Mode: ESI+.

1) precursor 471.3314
359.207:100[C18H31O7+ loss of C8H16] 471.332:45[C26H47O7+ precursor] 133.086:41 277.216:25[C18H29O2+ loss of C8H18O5] 165.091:21[C10H13O2+] 89.060:20 177.112:18 209.117:13[C12H17O3+] 321.242:9[C20H33O3+ loss of C6H14O4] 271.154:7[C14H23O5+]
Call: Tentatively CC(C)(C)CC(C)(C)c1ccc(OCCOCCOCCOCCOCCOCCO)cc1 (C26H46O7, [M+H]+). Class: Benzene and substituted derivatives. Retention 4 s.
Possible structures for C26H46O7 [M+H]+ (probability): CC(C)(C)CC(C)(C)c1ccc(OCCOCCOCCOCCOCCOCCO)cc1, p=0.69; other, p=0.31

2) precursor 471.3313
359.207:100[C18H31O7+ loss of C8H16] 471.332:47[C26H47O7+ precursor] 133.086:44 277.216:27[C18H29O2+ loss of C8H18O5] 165.091:23[C10H13O2+] 89.060:23 177.112:19 209.117:16[C12H17O3+] 321.242:9[C20H33O3+ loss of C6H14O4] 271.154:7[C14H23O5+]
Call: Tentatively CC(C)(C)CC(C)(C)c1ccc(OCCOCCOCCOCCOCCOCCO)cc1 (C26H46O7, [M+H]+). Class: Benzene and substituted derivatives. Retention 7 s.
Possible structures for C26H46O7 [M+H]+ (probability): CC(C)(C)CC(C)(C)c1ccc(OCCOCCOCCOCCOCCOCCO)cc1, p=0.69; other, p=0.31

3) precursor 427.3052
315.180:100[C16H27O6+ loss of C8H16] 427.306:27[C24H43O6+ precursor] 133.086:22 165.091:12[C10H13O2+] 209.117:11[C12H17O3+] 89.060:10 277.216:8[C18H29O2+ loss of C6H14O4] 121.065:6[C8H9O+] 177.112:5 227.128:3
Call: Tentatively CC(C)(C)CC(C)(C)c1ccc(OCCOCCOCCOCCOCCO)cc1 (C24H42O6, [M+H]+). Class: Benzene and substituted derivatives. Retention 8 s.
Possible structures for C24H42O6 [M+H]+ (probability): CC(C)(C)CC(C)(C)c1ccc(OCCOCCOCCOCCOCCO)cc1, p=0.57; CCCCCC(C)(C)c1ccc(OCCOCCOCCOCCOCCO)cc1, p=0.07; other, p=0.36

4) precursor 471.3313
359.207:100[C18H31O7+ loss of C8H16] 471.332:46[C26H47O7+ precursor] 133.086:41 277.216:27[C18H29O2+ loss of C8H18O5] 89.060:24 165.091:20[C10H13O2+] 177.112:17 209.117:13[C12H17O3+] 321.242:9[C20H33O3+ loss of C6H14O4] 271.154:7[C14H23O5+]
Call: Tentatively CC(C)(C)CC(C)(C)c1ccc(OCCOCCOCCOCCOCCOCCO)cc1 (C26H46O7, [M+H]+). Class: Benzene and substituted derivatives. Retention 11 s.
Possible structures for C26H46O7 [M+H]+ (probability): CC(C)(C)CC(C)(C)c1ccc(OCCOCCOCCOCCOCCOCCO)cc1, p=0.69; other, p=0.31

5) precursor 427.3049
315.180:100[C16H27O6+ loss of C8H16] 427.305:25[C24H43O6+ precursor] 133.086:21 165.091:12[C10H13O2+] 89.060:10 209.117:10[C12H17O3+] 277.216:7[C18H29O2+ loss of C6H14O4] 121.065:5[C8H9O+] 177.112:5 227.128:4
Call: Tentatively CC(C)(C)CC(C)(C)c1ccc(OCCOCCOCCOCCOCCO)cc1 (C24H42O6, [M+H]+). Class: Benzene and substituted derivatives. Retention 18 s.
Possible structures for C24H42O6 [M+H]+ (probability): CC(C)(C)CC(C)(C)c1ccc(OCCOCCOCCOCCOCCO)cc1, p=0.57; CCCCCC(C)(C)c1ccc(OCCOCCOCCOCCOCCO)cc1, p=0.07; other, p=0.36

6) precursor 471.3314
359.207:100[C18H31O7+ loss of C8H16] 471.332:51[C26H47O7+ precursor] 133.086:44 89.060:27 277.216:27[C18H29O2+ loss of C8H18O5] 165.091:25[C10H13O2+] 177.112:16 209.117:13[C12H17O3+] 321.242:7[C20H33O3+ loss of C6H14O4] 233.190:7[C16H25O+]
Call: Tentatively CC(C)(C)CC(C)(C)c1ccc(OCCOCCOCCOCCOCCOCCO)cc1 (C26H46O7, [M+H]+). Class: Benzene and substituted derivatives. Retention 19 s.
Possible structures for C26H46O7 [M+H]+ (probability): CC(C)(C)CC(C)(C)c1ccc(OCCOCCOCCOCCOCCOCCO)cc1, p=0.69; other, p=0.31

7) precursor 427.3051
315.180:100[C16H27O6+ loss of C8H16] 427.305:33[C24H43O6+ precursor] 133.086:21 165.091:14[C10H13O2+] 89.060:13 209.117:11[C12H17O3+] 277.216:7[C18H29O2+ loss of C6H14O4] 177.112:6 121.065:5[C8H9O+] 271.154:4
Call: [M+H]+ of C24H42O6, probably CC(C)(C)CC(C)(C)c1ccc(OCCOCCOCCOCCOCCO)cc1. Class: Benzene and substituted derivatives. Retention 21 s.
Possible structures for C24H42O6 [M+H]+ (probability): CC(C)(C)CC(C)(C)c1ccc(OCCOCCOCCOCCOCCO)cc1, p=0.71; other, p=0.29

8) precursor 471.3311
359.207:100[C18H31O7+ loss of C8H16] 471.332:49[C26H47O7+ precursor] 133.086:42 277.216:31[C18H29O2+ loss of C8H18O5] 165.091:26[C10H13O2+] 89.060:24 177.112:19 209.117:12[C12H17O3+] 321.242:8[C20H33O3+ loss of C6H14O4] 271.154:6[C14H23O5+]
Call: Tentatively CC(C)(C)CC(C)(C)c1ccc(OCCOCCOCCOCCOCCOCCO)cc1 (C26H46O7, [M+H]+). Class: Benzene and substituted derivatives. Retention 22 s.
Possible structures for C26H46O7 [M+H]+ (probability): CC(C)(C)CC(C)(C)c1ccc(OCCOCCOCCOCCOCCOCCO)cc1, p=0.69; other, p=0.31

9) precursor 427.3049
315.180:100[C16H27O6+ loss of C8H16] 427.306:27[C24H43O6+ precursor] 133.086:23 165.091:16[C10H13O2+] 89.060:9 209.117:9[C12H17O3+] 177.112:7 277.216:7[C18H29O2+ loss of C6H14O4] 227.128:4 321.243:4
Call: Tentatively CC(C)(C)CC(C)(C)c1ccc(OCCOCCOCCOCCOCCO)cc1 (C24H42O6, [M+H]+). Class: Benzene and substituted derivatives. Retention 25 s.
Possible structures for C24H42O6 [M+H]+ (probability): CC(C)(C)CC(C)(C)c1ccc(OCCOCCOCCOCCOCCO)cc1, p=0.57; CCCCCC(C)(C)c1ccc(OCCOCCOCCOCCOCCO)cc1, p=0.07; other, p=0.36

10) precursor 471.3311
359.207:100[C18H31O7+ loss of C8H16] 471.332:51[C26H47O7+ precursor] 133.086:40 277.216:29[C18H29O2+ loss of C8H18O5] 89.060:24 165.091:20[C10H13O2+] 177.112:19 209.117:14[C12H17O3+] 271.154:8[C14H23O5+] 321.242:7[C20H33O3+ loss of C6H14O4]
Call: Tentatively CC(C)(C)CC(C)(C)c1ccc(OCCOCCOCCOCCOCCOCCO)cc1 (C26H46O7, [M+H]+). Class: Benzene and substituted derivatives. Retention 26 s.
Possible structures for C26H46O7 [M+H]+ (probability): CC(C)(C)CC(C)(C)c1ccc(OCCOCCOCCOCCOCCOCCO)cc1, p=0.69; other, p=0.31

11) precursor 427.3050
315.180:100[C16H27O6+ loss of C8H16] 427.306:26[C24H43O6+ precursor] 133.086:23 89.060:11 165.091:11[C10H13O2+] 209.117:10[C12H17O3+] 277.216:8[C18H29O2+ loss of C6H14O4] 177.112:7 121.065:5[C8H9O+]
Call: [M+H]+ of C24H42O6, probably CC(C)(C)CC(C)(C)c1ccc(OCCOCCOCCOCCOCCO)cc1. Class: Benzene and substituted derivatives. Retention 28 s.
Possible structures for C24H42O6 [M+H]+ (probability): CC(C)(C)CC(C)(C)c1ccc(OCCOCCOCCOCCOCCO)cc1, p=0.71; other, p=0.29

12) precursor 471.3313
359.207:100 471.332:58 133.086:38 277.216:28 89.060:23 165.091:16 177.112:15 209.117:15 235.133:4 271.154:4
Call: Candidate ion formulas, none certain: C26H47O7+, score 0.73. Top candidate: [M+H]+ of C26H46O7. If C26H47O7+: main product ions: 359.207 C18H31O7+, 277.216 C18H29O2+, 235.133 C14H19O3+, 209.117 C12H17O3+, 165.091 C10H13O2+. Retention 29 s.

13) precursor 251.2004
251.200:100[C16H27O2+ precursor] 223.076:36 205.075:28 109.101:17[C8H13+ loss of C8H14O2] 95.086:14[C7H11+ loss of C9H16O2] 195.081:14 81.070:13[C6H9+ loss of C10H18O2] 123.117:12[C9H15+ loss of C7H12O2] 233.190:12[C16H25O+ loss of H2O] 215.180:9[C16H23+ loss of 2 H2O]
Call: Composition C16H27O2+; not identified further. Retention 224 s.

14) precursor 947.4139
947.415:100[C46H59N8O14+ precursor] 929.404:87[C46H57N8O13+ loss of H2O] 809.372:33 911.394:20[C46H55N8O12+ loss of 2 H2O] 210.087:20[C9H12N3O3+] 901.408:7[C45H57N8O12+ loss of CH2O2] 791.361:6 893.381:5[C46H53N8O11+ loss of 3 H2O] 919.420:4[C45H59N8O13+ loss of CO] 883.399:3
Call: Ion C46H59N8O14+, likely [M+H]+ of C46H58N8O14; structure open. Retention 234 s.

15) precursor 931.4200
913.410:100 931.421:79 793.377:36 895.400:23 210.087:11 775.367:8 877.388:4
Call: Losses from the precursor: H2O to 913.410, 2 H2O to 895.400. Retention 241 s.

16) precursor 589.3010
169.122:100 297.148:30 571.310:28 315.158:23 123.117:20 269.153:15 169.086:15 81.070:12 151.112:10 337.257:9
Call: Low-mass fragments fit 169.122 C10H17O2+, 151.112 C10H15O+, 123.117 C9H15+, 81.070 C6H9+. Candidate ion formulas, none certain: C32H45O10+, score 0.48. Retention 291 s.

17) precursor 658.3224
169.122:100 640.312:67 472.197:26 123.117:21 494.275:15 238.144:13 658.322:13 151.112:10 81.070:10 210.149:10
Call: Losses from the precursor: H2O to 640.312. Candidate ion formulas, none certain: C35H48NO11+, score 0.81. If C35H48NO11+: peaks explained: 640.312 C35H46NO10+, 494.275 C26H40NO8+, 472.197 C25H30NO8+, 238.144 C13H20NO3+, 210.149 C12H20NO2+, 169.122 C10H17O2+, 151.112 C10H15O+, 123.117 C9H15+, 81.070 C6H9+. Retention 304 s.

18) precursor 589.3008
169.122:100[C10H17O2+] 297.148:39[C19H21O3+] 151.112:21[C10H15O+] 123.117:13[C9H15+] 81.070:8[C6H9+] 241.159:8[C17H21O+] 447.347:7 101.060:7[C5H9O2+] 403.175:7[C22H27O7+ loss of C10H18O3] 99.080:6[C6H11O+]
Call: Best ion formula, uncertain: C32H45O10+. Another ion of the same compound would help confirm this. Retention 310 s.

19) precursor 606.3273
169.122:100[C10H17O2+] 151.112:62[C10H15O+] 217.087:13[C13H13O3+] 565.127:12 606.328:10[C32H48NO10+ precursor] 333.170:9[C19H25O5+] 323.112:8[C16H19O7+] 315.752:6 220.232:6 190.045:6
Call: Best ion formula, uncertain: C32H48NO10+. Another ion of the same compound would help confirm this. Retention 318 s.

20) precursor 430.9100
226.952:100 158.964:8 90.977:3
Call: Reads as inorganic or metal-containing ion. Retention 407 s.

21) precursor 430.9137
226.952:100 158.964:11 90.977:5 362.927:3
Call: Reads as inorganic or metal-containing ion. Retention 413 s.

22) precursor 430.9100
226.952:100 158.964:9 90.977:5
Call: Reads as inorganic or metal-containing ion. Retention 427 s.

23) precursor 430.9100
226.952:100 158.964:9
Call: Reads as inorganic or metal-containing ion. Retention 434 s.

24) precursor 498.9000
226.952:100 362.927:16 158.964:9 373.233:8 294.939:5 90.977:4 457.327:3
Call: Reads as inorganic or metal-containing ion. Retention 438 s.

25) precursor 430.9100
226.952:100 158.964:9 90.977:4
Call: Reads as inorganic or metal-containing ion. Retention 439 s.

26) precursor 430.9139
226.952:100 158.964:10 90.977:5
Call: Reads as inorganic or metal-containing ion. Retention 442 s.

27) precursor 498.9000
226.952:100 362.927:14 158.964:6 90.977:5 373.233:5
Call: Reads as inorganic or metal-containing ion. Retention 442 s.

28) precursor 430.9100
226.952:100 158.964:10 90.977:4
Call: Reads as inorganic or metal-containing ion. Retention 446 s.

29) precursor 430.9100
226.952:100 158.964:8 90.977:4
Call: Reads as inorganic or metal-containing ion. Retention 449 s.

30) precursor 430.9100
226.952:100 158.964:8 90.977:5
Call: Reads as inorganic or metal-containing ion. Retention 454 s.

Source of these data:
Source: Methylobacter tundripaludum
Mass spectrometer: Q-Exactive
Preparation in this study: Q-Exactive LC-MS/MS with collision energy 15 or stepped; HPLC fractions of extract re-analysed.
Method: collision energy 15
Project: Methylobacter Natural Product Discovery
